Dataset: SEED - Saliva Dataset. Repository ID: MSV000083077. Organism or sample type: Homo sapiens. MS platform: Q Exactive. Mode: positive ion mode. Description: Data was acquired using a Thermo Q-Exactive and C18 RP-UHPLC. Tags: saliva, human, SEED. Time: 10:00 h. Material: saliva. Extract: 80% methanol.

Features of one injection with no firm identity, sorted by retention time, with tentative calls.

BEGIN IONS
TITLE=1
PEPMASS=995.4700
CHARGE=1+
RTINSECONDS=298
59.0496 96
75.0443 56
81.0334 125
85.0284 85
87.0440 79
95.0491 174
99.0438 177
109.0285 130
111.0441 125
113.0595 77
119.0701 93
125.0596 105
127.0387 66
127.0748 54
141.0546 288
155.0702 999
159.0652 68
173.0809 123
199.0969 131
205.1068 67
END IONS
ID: Low-mass fragments fit 155.0702 C8H11O3+, 141.0546 C7H9O3+, 125.0596 C7H9O2+, 119.0701 C5H11O3+, 111.0441 C6H7O2+, 109.0285 C6H5O2+, 95.0491 C6H7O+, 87.0440 C4H7O2+, 85.0284 C4H5O2+, 81.0334 C5H5O+, 75.0443 C3H7O2+, 59.0496 C3H7O+. No confident formula. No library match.

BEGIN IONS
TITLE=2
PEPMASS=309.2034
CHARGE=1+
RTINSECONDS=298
59.0496 113 C3H7O+
71.9182 24
121.1010 30 C9H13+ loss of C7H17NaO4
133.1017 28 C10H13+ loss of C6H17NaO4
159.1173 36 C12H15+ loss of C4H15NaO4
187.7959 28
244.2314 28
291.1936 48 C16H28NaO3+ loss of H2O
292.2252 105
309.2025 999 C16H30NaO4+ (precursor)
END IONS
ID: Ion formula probably C16H30NaO4+. (p = 0.67).
Possible structures for C16H30O4 [M+Na]+ (probability): 2-methoxyethyl 12-oxotridecanoate, COCCOC(=O)CCCCCCCCCCC(C)=O 0.10 | not listed 0.90

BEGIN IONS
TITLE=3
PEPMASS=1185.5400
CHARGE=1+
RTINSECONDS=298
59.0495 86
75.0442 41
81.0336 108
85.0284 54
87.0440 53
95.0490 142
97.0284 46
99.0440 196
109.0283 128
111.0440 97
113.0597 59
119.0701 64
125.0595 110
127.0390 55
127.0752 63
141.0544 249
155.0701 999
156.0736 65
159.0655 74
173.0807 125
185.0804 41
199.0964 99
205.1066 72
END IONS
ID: Low-mass fragments fit 127.0752 C7H11O2+, 127.0390 C6H7O3+, 119.0701 C5H11O3+, 113.0597 C6H9O2+, 111.0440 C6H7O2+, 109.0283 C6H5O2+, 99.0440 C5H7O2+, 95.0490 C6H7O+, 87.0440 C4H7O2+, 85.0284 C4H5O2+, 81.0336 C5H5O+, 59.0495 C3H7O+. No confident formula. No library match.
